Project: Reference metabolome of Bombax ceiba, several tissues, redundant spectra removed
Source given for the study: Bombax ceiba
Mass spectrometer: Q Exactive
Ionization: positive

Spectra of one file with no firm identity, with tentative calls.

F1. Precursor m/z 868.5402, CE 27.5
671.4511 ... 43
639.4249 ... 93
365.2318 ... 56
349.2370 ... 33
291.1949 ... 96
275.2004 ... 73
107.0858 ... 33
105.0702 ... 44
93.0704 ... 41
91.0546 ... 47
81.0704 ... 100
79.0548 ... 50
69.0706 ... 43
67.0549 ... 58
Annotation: Likely formula C46H74O14 ([M+NH4]+, ion C46H78NO14+).
Peaks: 671.4511: C40H63O8+ (C6H15NO6 lost) | 365.2318: C21H33O5+ | 349.2370: C21H33O4+ | 291.1949: C18H27O3+ | 275.2004: C18H27O2+ | 107.0858: C8H11+ | 105.0702: C8H9+ | 93.0704: C7H9+ | 91.0546: C7H7+ | 81.0704: C6H9+ | 79.0548: C6H7+ | 69.0706: C5H9+ | 67.0549: C5H7+

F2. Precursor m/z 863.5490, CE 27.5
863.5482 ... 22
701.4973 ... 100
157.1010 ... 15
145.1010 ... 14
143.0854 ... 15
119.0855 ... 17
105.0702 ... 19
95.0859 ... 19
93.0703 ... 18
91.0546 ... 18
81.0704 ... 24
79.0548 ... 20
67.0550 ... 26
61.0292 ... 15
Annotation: Mass differences fit C6H10O5 to 701.4973. Fragments with one fitting formula: 157.1010 C12H13+, 145.1010 C11H13+, 143.0854 C11H11+, 119.0855 C9H11+, 105.0702 C8H9+, 95.0859 C7H11+, 93.0703 C7H9+, 91.0546 C7H7+, 81.0704 C6H9+, 79.0548 C6H7+. Often a marker: 91.0546 (benzyl or tropylium); isomers are possible.

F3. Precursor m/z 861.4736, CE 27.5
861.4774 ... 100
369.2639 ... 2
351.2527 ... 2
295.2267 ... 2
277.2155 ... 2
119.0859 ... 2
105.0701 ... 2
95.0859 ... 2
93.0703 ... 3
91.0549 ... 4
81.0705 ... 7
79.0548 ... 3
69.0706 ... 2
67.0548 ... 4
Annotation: Fragments with one fitting formula: 119.0859 C9H11+, 105.0701 C8H9+, 95.0859 C7H11+, 93.0703 C7H9+, 81.0705 C6H9+, 79.0548 C6H7+, 67.0548 C5H7+.
